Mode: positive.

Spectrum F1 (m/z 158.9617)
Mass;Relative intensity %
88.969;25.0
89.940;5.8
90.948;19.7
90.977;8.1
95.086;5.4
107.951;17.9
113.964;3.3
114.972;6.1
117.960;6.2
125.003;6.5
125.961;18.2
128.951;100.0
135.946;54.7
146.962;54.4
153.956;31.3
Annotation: Reads as inorganic or metal-containing ion. (p = 0.80). Elutes at 340 s.

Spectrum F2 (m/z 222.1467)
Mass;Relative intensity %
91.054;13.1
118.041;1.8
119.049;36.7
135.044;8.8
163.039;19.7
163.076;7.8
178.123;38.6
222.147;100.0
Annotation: Best ion formula, uncertain: C11H21NNaO2+. Elutes at 387 s.

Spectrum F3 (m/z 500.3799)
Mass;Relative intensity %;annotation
99.081;5.0;C6H11O+
116.113;3.3;
117.091;100.0;C6H13O2+
175.133;45.2;C9H19O3+
216.833;3.6;
233.175;19.8;C12H25O4+
251.187;4.1;C12H27O5+
256.722;3.5;
307.012;3.2;
309.833;3.2;
447.350;5.0;
483.355;6.4;C24H51O9+
Annotation: Likely PPG (8), CC(O)COC(C)COC(C)COC(C)COC(C)COC(C)COC(C)COC(C)CO (C24H50O9, [M+NH4]+). Likely class: Organooxygen compounds. (p = 0.76). Elutes at 459 s.
Possible structures for C24H50O9 [M+NH4]+ (probability): PPG (8), CC(O)COC(C)COC(C)COC(C)COC(C)COC(C)COC(C)COC(C)CO (76%) | OCCCOCCCOCCCOCCCOCCCOCCCOCCCOCCCO (5%) | CC(O)COC(C)COC(C)COC(C)COCC(C)OCC(C)OCC(C)OCC(C)O (4%) | other (15%)

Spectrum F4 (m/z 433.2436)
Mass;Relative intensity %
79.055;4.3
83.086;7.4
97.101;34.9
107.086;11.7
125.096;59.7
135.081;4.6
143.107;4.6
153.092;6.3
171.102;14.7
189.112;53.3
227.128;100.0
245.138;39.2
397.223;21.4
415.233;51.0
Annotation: Probably not a sample metabolite as such: magnesium adduct ion, MgC18H39N3O5S+. (p = 0.54). Elutes at 484 s.

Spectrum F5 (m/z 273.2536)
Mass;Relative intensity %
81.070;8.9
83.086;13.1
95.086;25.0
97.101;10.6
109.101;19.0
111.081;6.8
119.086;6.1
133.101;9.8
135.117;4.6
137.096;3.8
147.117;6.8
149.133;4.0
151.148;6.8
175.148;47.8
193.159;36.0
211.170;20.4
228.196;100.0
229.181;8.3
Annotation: Mass differences fit C2H7N to 228.196. Small ions: 151.148 C11H19+, 109.101 C8H13+, 97.101 C7H13+, 95.086 C7H11+, 83.086 C6H11+, 81.070 C6H9+. Tentative formulas, best first: C15H33N2O2+ (69% of fragment height). Elutes at 494 s.

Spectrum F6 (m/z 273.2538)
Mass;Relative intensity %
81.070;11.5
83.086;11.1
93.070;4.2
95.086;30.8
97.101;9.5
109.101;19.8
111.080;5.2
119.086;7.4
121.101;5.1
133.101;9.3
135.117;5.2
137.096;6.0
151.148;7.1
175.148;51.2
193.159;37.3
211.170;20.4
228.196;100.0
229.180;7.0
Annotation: Mass differences fit C2H7N to 228.196. Small ions: 151.148 C11H19+, 109.101 C8H13+, 97.101 C7H13+, 95.086 C7H11+, 83.086 C6H11+, 81.070 C6H9+. Tentative formulas, best first: C15H33N2O2+ (69% of fragment height). Elutes at 499 s.

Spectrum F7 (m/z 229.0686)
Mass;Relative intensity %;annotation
81.070;5.7;C6H9+
83.086;3.7;
95.086;9.8;
96.089;7.6;
109.101;9.5;
110.105;4.0;
176.152;11.3;
194.162;6.0;
197.042;3.2;
212.066;100.0;C14H12S+•
214.045;3.1;
229.069;80.2;C14H13OS+ (precursor)
Annotation: Best ion formula, uncertain: C14H13OS+. (p = 0.65). Elutes at 504 s.

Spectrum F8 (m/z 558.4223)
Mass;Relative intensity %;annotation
115.075;8.8;C6H11O2+
117.091;100.0;C6H13O2+
175.133;49.0;C9H19O3+
233.174;15.2;C12H25O4+
291.216;3.4;
Annotation: [M+NH4]+ of C27H56O10; best candidate, uncertain: PPG (9), CC(O)COC(C)COC(C)COC(C)COC(C)COC(C)COC(C)COC(C)COC(C)CO. Likely class: Organooxygen compounds. (p = 0.67). Elutes at 505 s.
Possible structures for C27H56O10 [M+NH4]+ (probability): PPG (9), CC(O)COC(C)COC(C)COC(C)COC(C)COC(C)COC(C)COC(C)COC(C)CO (67%) | other (33%)

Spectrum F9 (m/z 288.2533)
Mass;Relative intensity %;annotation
85.101;5.1;C6H13+
88.076;34.2;C4H10NO+
102.055;3.3;C4H8NO2+
106.087;26.2;C4H12NO2+
120.066;6.3;C4H10NO3+
198.137;3.8;
242.248;31.3;C15H32NO+
253.180;4.2;
270.243;4.7;C16H32NO2+
288.253;100.0;C16H34NO3+ (precursor)
Annotation: Likely Lauryl diethanolamide, CCCCCCCCCCCC(=O)N(CCO)CCO or a close isomer (C16H33NO3, [M+H]+). Likely class: Fatty Acyls. (p = 0.78). Elutes at 525 s.
Possible structures for C16H33NO3 [M+H]+ (probability): Lauryl diethanolamide, CCCCCCCCCCCC(=O)N(CCO)CCO (78%) | other (22%)

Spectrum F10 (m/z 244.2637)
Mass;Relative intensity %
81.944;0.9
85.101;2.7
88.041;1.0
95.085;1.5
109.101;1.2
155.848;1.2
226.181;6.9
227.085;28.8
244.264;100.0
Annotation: Best ion formula, uncertain: C15H34NO+. A better scan would help confirm this. Elutes at 540 s.

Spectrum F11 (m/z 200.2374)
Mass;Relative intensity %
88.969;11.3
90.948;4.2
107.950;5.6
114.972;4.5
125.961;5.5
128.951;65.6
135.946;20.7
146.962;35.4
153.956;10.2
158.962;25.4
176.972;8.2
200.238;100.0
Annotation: Composition C13H30N+; not identified further. A better scan would help confirm this. Much of the strong signal is not assigned to this ion. Elutes at 546 s.

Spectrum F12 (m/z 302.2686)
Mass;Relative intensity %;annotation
85.101;5.6;C6H13+
88.076;12.7;C4H10NO+
102.055;65.9;C4H8NO2+
116.071;10.2;C5H10NO2+
120.066;8.8;C4H10NO3+
123.081;3.1;C8H11O+
242.247;11.2;C15H32NO+
249.185;23.3;
267.196;61.1;
285.206;3.5;
302.269;100.0;C17H36NO3+ (precursor)
Annotation: [M+H]+ of C17H35NO3; a weak lead is CCCCCCCCCCCCCNC(C(=O)O)C(C)O or something close to it. (p = 0.60). Elutes at 555 s.
Possible structures for C17H35NO3 [M+H]+ (probability): CCCCCCCCCCCCCNC(C(=O)O)C(C)O (36%) | other (64%)

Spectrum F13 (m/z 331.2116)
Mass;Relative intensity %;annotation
81.070;13.0;C6H9+
83.086;10.8;C6H11+
87.044;77.5;C4H7O2+
93.070;4.8;C7H9+
95.086;6.2;C7H11+
97.065;4.0;C6H9O+
97.101;10.2;C7H13+
98.984;8.1;
107.086;12.5;C8H11+
111.081;5.6;C7H11O+
115.039;100.0;C5H7O3+
121.102;9.0;C9H13+
125.096;5.1;C8H13O+
133.050;7.9;C5H9O4+
135.117;4.4;C10H15+
163.149;50.4;C12H19+
181.159;55.5;C12H21O+
199.170;20.8;C12H23O2+
Annotation: Ion C17H31O6+, likely [M+H]+ of C17H30O6; structure open. (p = 0.81). Elutes at 564 s.

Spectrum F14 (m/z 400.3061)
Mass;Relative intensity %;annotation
81.070;25.5;C6H9+
83.086;7.8;C6H11+
95.086;41.7;C7H11+
97.101;6.8;C7H13+
107.086;6.7;C8H11+
109.101;41.3;C8H13+
121.101;18.4;C9H13+
133.101;14.6;C10H13+
135.117;18.0;C10H15+
175.149;14.5;C13H19+
228.196;7.8;C13H26NO2+
296.293;25.2;
297.298;100.0;
309.205;7.0;
319.265;15.5;C21H35O2+
329.249;33.1;C22H33O2+
347.258;52.4;C22H35O3+
365.268;18.6;C22H37O4+
Annotation: Best ion formula, uncertain: C22H42NO5+. This ion alone may not settle the call. (p = 0.88). Elutes at 611 s.

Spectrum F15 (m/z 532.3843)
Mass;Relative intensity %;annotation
87.044;7.6;C4H7O2+
89.060;100.0;
93.070;9.7;C7H9+
95.086;7.6;C7H11+
109.101;8.3;C8H13+
121.065;62.5;C8H9O+
133.086;68.3;
135.080;10.1;C9H11O+
147.080;15.3;C10H11O+
149.096;15.8;C10H13O+
165.091;37.7;C10H13O2+
177.112;18.1;
177.128;8.3;C12H17O+
209.117;23.4;C12H17O3+
277.216;29.9;C18H29O2+
321.241;7.6;
403.233;43.8;C20H35O8+
515.358;26.9;C28H51O8+
Annotation: Likely CC(C)(C)CC(C)(C)c1ccc(OCCOCCOCCOCCOCCOCCOCCO)cc1 (C28H50O8, [M+NH4]+). Likely class: Benzene and substituted derivatives. (p = 0.76). Elutes at 629 s.
Possible structures for C28H50O8 [M+NH4]+ (probability): CC(C)(C)CC(C)(C)c1ccc(OCCOCCOCCOCCOCCOCCOCCO)cc1 (76%) | other (24%)

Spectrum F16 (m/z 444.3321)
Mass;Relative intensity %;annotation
87.044;6.0;C4H7O2+
89.060;57.3;
93.070;9.6;C7H9+
109.101;3.8;
121.065;75.1;C8H9O+
133.086;47.6;
135.080;4.2;C9H11O+
147.081;7.0;C10H11O+
149.024;6.3;C8H5O3+
149.096;4.6;C10H13O+
165.091;46.2;C10H13O2+
177.112;7.2;
209.117;19.4;C12H17O3+
227.128;4.9;C12H19O4+
233.191;4.8;C16H25O+
277.215;6.7;
315.180;100.0;C16H27O6+
427.307;13.9;C24H43O6+
Annotation: Likely CC(C)(C)CC(C)(C)c1ccc(OCCOCCOCCOCCOCCO)cc1 (C24H42O6, [M+NH4]+). Likely class: Benzene and substituted derivatives. (p = 0.75). Elutes at 630 s.
Possible structures for C24H42O6 [M+NH4]+ (probability): CC(C)(C)CC(C)(C)c1ccc(OCCOCCOCCOCCOCCO)cc1 (75%) | other (25%)

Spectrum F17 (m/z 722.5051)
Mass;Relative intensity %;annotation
85.101;21.0;C6H13+
87.044;28.2;C4H7O2+
89.060;100.0;C4H9O2+
121.065;15.6;C8H9O+
131.070;10.2;C6H11O3+
133.086;70.6;C6H13O3+
135.081;6.2;C9H11O+
147.081;10.3;C10H11O+
149.097;6.9;C10H13O+
165.091;10.0;C10H13O2+
175.097;6.4;C8H15O4+
177.112;21.4;C8H17O4+
221.139;4.8;C10H21O5+
247.206;25.1;C17H27O+
291.232;36.4;C19H31O2+
335.259;6.9;C21H35O3+
705.480;8.5;C37H69O12+
722.506;10.7;C37H72NO12+ (precursor)
Annotation: [M+NH4]+ of C37H68O12; a weak lead is CCCCCCCCCc1ccc(OCCOCCOCCOCCOCCOCCOCCOCCOCCOCCOCCO)cc1 or something close to it. Likely class: Phenol ethers. (p = 0.52). Elutes at 637 s.
Possible structures for C37H68O12 [M+NH4]+ (probability): CCCCCCCCCc1ccc(OCCOCCOCCOCCOCCOCCOCCOCCOCCOCCOCCO)cc1 (37%) | CCCCCCC(C)(C)c1ccc(OCCOCCOCCOCCOCCOCCOCCOCCOCCOCCOCCO)cc1 (11%) | CCC(C)CCC(CC)c1ccc(OCCOCCOCCOCCOCCOCCOCCOCCOCCOCCOCCO)cc1 (6%) | other (46%)

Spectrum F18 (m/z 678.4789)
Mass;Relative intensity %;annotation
85.101;16.3;C6H13+
87.044;20.9;C4H7O2+
89.060;100.0;C4H9O2+
121.065;17.8;C8H9O+
131.071;10.1;C6H11O3+
133.086;68.1;C6H13O3+
135.081;10.7;C9H11O+
147.081;11.1;C10H11O+
149.096;13.3;C10H13O+
163.112;7.6;C11H15O+
165.091;10.3;C10H13O2+
175.097;5.3;C8H15O4+
177.113;20.6;C8H17O4+
247.206;18.2;C17H27O+
291.232;32.3;C19H31O2+
335.259;4.6;C21H35O3+
661.452;10.5;C35H65O11+
678.479;7.7;C35H68NO11+ (precursor)
Annotation: [M+NH4]+ of C35H64O11; a weak lead is CCCCCCCCCc1ccc(OCCOCCOCCOCCOCCOCCOCCOCCOCCOCCO)cc1 or something close to it. Likely class: Phenol ethers. (p = 0.52). Elutes at 639 s.
Possible structures for C35H64O11 [M+NH4]+ (probability): CCCCCCCCCc1ccc(OCCOCCOCCOCCOCCOCCOCCOCCOCCOCCO)cc1 (18%) | CCCCCCC(C)(C)c1ccc(OCCOCCOCCOCCOCCOCCOCCOCCOCCOCCO)cc1 (14%) | CC(C)CC(C)CC(C)c1ccc(OCCOCCOCCOCCOCCOCCOCCOCCOCCOCCO)cc1 (6%) | other (62%)

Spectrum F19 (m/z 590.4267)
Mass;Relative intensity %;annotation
85.101;21.0;C6H13+
87.044;14.2;C4H7O2+
89.060;100.0;
121.065;26.1;C8H9O+
131.071;5.6;C6H11O3+
133.086;70.7;
135.081;5.4;C9H11O+
147.081;11.6;C10H11O+
149.096;8.4;C10H13O+
165.091;19.1;C10H13O2+
177.113;21.8;
209.117;7.0;C12H17O3+
247.206;26.2;C17H27O+
291.232;42.9;C19H31O2+
335.258;7.5;
447.259;10.2;C22H39O9+
573.401;18.4;C31H57O9+
590.427;5.4;C31H60NO9+ (precursor)
Annotation: [M+NH4]+ of C31H56O9; a weak lead is CCCCCCCCCc1ccc(OCCOCCOCCOCCOCCOCCOCCOCCO)cc1 or something close to it. Likely class: Phenol ethers. (p = 0.52). Elutes at 640 s.
Possible structures for C31H56O9 [M+NH4]+ (probability): CCCCCCCCCc1ccc(OCCOCCOCCOCCOCCOCCOCCOCCO)cc1 (30%) | CCCCCCC(C)(C)c1ccc(OCCOCCOCCOCCOCCOCCOCCOCCO)cc1 (20%) | other (50%)

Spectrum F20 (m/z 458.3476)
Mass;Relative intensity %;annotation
85.101;23.7;C6H13+
87.044;4.2;C4H7O2+
89.060;77.2;
93.070;7.6;C7H9+
121.065;70.9;C8H9O+
133.086;60.7;
147.081;10.2;C10H11O+
149.096;3.1;
165.091;52.1;C10H13O2+
177.113;10.3;
209.117;21.5;C12H17O3+
227.128;5.4;C12H19O4+
247.206;17.7;C17H27O+
271.154;4.2;C14H23O5+
291.232;19.4;
315.180;100.0;C16H27O6+
441.321;27.1;C25H45O6+
Annotation: [M+NH4]+ of C25H44O6; a weak lead is CCCCCCCCCc1ccc(OCCOCCOCCOCCOCCO)cc1 or something close to it. Likely class: Benzene and substituted derivatives. (p = 0.51). Elutes at 641 s.
Possible structures for C25H44O6 [M+NH4]+ (probability): CCCCCCC(C)(C)c1ccc(OCCOCCOCCOCCOCCO)cc1 (28%) | CCCCCCCCCc1ccc(OCCOCCOCCOCCOCCO)cc1 (14%) | other (58%)

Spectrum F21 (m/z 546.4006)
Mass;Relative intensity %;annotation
85.101;20.9;C6H13+
87.044;17.9;C4H7O2+
89.060;100.0;
93.070;5.0;C7H9+
121.065;37.9;C8H9O+
131.070;5.6;C6H11O3+
133.086;74.5;
135.081;6.0;C9H11O+
147.081;13.0;C10H11O+
149.096;8.5;C10H13O+
165.091;24.4;C10H13O2+
177.112;21.6;
209.117;12.3;C12H17O3+
247.206;24.8;C17H27O+
291.232;38.1;C19H31O2+
335.258;9.4;
403.233;20.9;C20H35O8+
529.374;26.4;C29H53O8+
Annotation: [M+NH4]+ of C29H52O8; a weak lead is CCCCCCCCCc1ccc(OCCOCCOCCOCCOCCOCCOCCO)cc1 or something close to it. Likely class: Benzene and substituted derivatives. (p = 0.52). Elutes at 641 s.
Possible structures for C29H52O8 [M+NH4]+ (probability): CCCCCCCCCc1ccc(OCCOCCOCCOCCOCCOCCOCCO)cc1 (22%) | CCCCCCC(C)(C)c1ccc(OCCOCCOCCOCCOCCOCCOCCO)cc1 (18%) | other (60%)

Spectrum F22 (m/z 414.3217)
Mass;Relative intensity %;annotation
85.101;21.2;C6H13+
89.060;46.9;
93.070;7.4;C7H9+
121.065;69.8;C8H9O+
133.086;25.2;
147.081;5.7;C10H11O+
165.091;45.7;C10H13O2+
177.112;6.5;
183.102;4.3;C10H15O3+
209.117;13.0;C12H17O3+
227.128;3.1;
247.206;5.4;
271.154;100.0;C14H23O5+
291.232;5.5;
397.295;8.3;C23H41O5+
Annotation: Ion C23H44NO5+, likely [M+NH4]+ of C23H40O5; structure open. (p = 1.00). Elutes at 642 s.
Possible structures for C23H40O5 [M+NH4]+ (probability): CCCCCCC(C)(C)c1ccc(OCCOCCOCCOCCO)cc1 (30%) | other (70%)

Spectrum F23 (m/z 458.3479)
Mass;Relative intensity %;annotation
85.101;11.3;C6H13+
89.060;81.2;
93.070;12.0;C7H9+
103.076;37.3;C5H11O2+
121.065;100.0;C8H9O+
133.086;62.1;
135.081;15.1;C9H11O+
147.081;18.8;C10H11O+
147.102;18.8;C7H15O3+
165.091;65.7;C10H13O2+
209.117;32.1;C12H17O3+
233.190;11.2;C16H25O+
277.216;16.8;
291.231;15.4;
315.180;96.3;C16H27O6+
329.196;14.8;C17H29O6+
441.321;21.8;C25H45O6+
458.352;12.3;C25H48NO6+ (precursor)
Annotation: [M+NH4]+ of C25H44O6; a weak lead is CCCCCCCCCc1ccc(OCCOCCOCCOCCOCCO)cc1 or something close to it. Likely class: Benzene and substituted derivatives. (p = 0.51). Elutes at 647 s.
Possible structures for C25H44O6 [M+NH4]+ (probability): CCCCCCC(C)(C)c1ccc(OCCOCCOCCOCCOCCO)cc1 (28%) | CCCCCCCCCc1ccc(OCCOCCOCCOCCOCCO)cc1 (14%) | other (58%)

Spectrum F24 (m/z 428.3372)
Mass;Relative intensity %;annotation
101.060;7.2;C5H9O2+
119.049;5.6;C8H7O+
121.065;16.9;C8H9O+
135.080;5.0;C9H11O+
147.081;11.3;C10H11O+
149.096;9.5;C10H13O+
161.096;12.5;C11H13O+
163.112;3.4;
165.091;38.9;C10H13O2+
177.127;5.5;C12H17O+
205.122;16.7;C13H17O2+
223.133;10.7;C13H19O3+
233.190;19.6;C16H25O+
277.216;100.0;
281.175;3.0;
299.185;15.1;C16H27O5+
411.311;14.3;C24H43O5+
Annotation: Ion C24H46NO5+, likely [M+NH4]+ of C24H42O5; structure open. A better scan would help confirm this. (p = 0.82). Elutes at 647 s.

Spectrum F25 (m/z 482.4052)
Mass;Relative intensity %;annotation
85.101;20.8;C6H13+
89.060;100.0;
109.101;3.2;
133.086;66.4;
149.024;5.2;
177.112;21.2;
193.050;4.9;
195.123;4.5;C8H19O5+
239.148;4.5;
283.175;44.5;C12H27O7+
447.349;3.8;
465.379;20.6;C25H53O7+
Annotation: Ion C25H56NO7+, likely [M+NH4]+ of C25H52O7; structure open. Likely class: Organooxygen compounds. (p = 0.85). Elutes at 658 s.
Possible structures for C25H52O7 [M+NH4]+ (probability): CCCCCCCCCCCCCOCCOCCOCCOCCOCCOCCO (27%) | CCCCCCCCCCCC(C)OCCOCCOCCOCCOCCOCCO (in silico) (8%) | other (65%)

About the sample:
MS platform: Q-Exactive
Run details: method: Q-Exactive LC-MS/MS; run type: blank
Data set: DOM Scripps Pier - 02162016
